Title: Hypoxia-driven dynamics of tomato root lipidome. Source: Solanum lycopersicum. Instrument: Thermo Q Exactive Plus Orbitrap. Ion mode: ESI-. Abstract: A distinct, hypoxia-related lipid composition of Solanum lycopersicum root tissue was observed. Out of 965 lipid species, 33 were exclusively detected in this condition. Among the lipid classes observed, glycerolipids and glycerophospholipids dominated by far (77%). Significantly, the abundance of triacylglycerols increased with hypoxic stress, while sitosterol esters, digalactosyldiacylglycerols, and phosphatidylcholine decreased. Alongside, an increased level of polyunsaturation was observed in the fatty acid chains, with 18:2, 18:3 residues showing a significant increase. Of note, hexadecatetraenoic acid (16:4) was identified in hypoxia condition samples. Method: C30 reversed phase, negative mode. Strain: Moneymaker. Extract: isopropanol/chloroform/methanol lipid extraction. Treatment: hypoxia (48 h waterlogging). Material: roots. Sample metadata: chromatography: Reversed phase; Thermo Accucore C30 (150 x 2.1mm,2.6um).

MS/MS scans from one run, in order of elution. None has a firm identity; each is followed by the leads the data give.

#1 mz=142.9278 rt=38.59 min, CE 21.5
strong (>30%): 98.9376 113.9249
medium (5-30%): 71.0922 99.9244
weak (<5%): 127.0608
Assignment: Reads as inorganic or metal-containing ion. Estimated probability 0.80.

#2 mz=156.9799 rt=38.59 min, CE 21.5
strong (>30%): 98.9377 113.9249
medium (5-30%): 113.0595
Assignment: Reads as inorganic or metal-containing ion. Estimated probability 0.80.

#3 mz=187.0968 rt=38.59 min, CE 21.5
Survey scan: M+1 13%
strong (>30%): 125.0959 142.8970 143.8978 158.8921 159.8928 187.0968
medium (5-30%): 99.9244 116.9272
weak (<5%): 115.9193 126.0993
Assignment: Reads as inorganic or metal-containing ion. This scan alone may not settle the call. Estimated probability 0.78.

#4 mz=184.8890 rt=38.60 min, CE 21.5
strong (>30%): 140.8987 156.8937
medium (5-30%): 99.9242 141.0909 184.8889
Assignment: Neutral losses: CO to 156.8937, CO2 to 140.8987. No formula scored well. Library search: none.

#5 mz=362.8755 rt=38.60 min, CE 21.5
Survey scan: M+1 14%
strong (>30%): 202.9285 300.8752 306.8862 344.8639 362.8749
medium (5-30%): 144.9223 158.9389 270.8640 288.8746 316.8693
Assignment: Reads as inorganic or metal-containing ion. Estimated probability 0.80.

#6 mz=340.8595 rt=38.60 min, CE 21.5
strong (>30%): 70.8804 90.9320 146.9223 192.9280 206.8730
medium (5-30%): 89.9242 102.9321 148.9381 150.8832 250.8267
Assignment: Reads as inorganic or metal-containing ion. Estimated probability 0.80.

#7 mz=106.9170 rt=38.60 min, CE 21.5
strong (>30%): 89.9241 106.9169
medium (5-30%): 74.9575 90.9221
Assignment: Reads as inorganic or metal-containing ion. Estimated probability 0.80.

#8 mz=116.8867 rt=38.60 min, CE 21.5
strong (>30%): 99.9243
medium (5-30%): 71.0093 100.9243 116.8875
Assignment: Reads as inorganic or metal-containing ion. This scan alone may not settle the call. Estimated probability 0.78. The spectrum may be mixed.

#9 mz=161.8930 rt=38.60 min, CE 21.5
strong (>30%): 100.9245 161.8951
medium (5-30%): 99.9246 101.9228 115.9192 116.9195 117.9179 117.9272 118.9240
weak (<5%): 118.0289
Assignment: Reads as inorganic or metal-containing ion. Estimated probability 0.80. The spectrum may be mixed.

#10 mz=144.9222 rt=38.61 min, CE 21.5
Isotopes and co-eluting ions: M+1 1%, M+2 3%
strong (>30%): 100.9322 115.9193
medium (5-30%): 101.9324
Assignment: Reads as inorganic or metal-containing ion. Estimated probability 0.80.

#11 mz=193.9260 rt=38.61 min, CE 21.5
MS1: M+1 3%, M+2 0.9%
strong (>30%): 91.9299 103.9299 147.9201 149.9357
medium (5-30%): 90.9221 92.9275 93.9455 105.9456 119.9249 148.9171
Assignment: Reads as inorganic or metal-containing ion. Estimated probability 0.80.

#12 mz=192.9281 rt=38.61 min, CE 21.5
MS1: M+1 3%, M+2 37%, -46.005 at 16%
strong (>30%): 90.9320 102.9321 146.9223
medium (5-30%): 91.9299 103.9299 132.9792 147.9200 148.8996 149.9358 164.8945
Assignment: Reads as inorganic or metal-containing ion. Estimated probability 0.80.

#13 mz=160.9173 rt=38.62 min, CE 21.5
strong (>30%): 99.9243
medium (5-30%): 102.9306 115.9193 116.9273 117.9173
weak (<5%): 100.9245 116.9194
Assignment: Reads as inorganic or metal-containing ion. Estimated probability 0.80. The spectrum may be mixed.

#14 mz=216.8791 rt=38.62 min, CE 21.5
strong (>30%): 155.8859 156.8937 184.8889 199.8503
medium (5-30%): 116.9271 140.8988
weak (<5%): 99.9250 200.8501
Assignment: Reads as inorganic or metal-containing ion. Estimated probability 0.80. The spectrum may be mixed.

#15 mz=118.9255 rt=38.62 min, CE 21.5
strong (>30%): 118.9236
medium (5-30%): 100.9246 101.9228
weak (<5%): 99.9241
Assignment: Reads as inorganic or metal-containing ion. Estimated probability 0.80. The spectrum may be mixed.
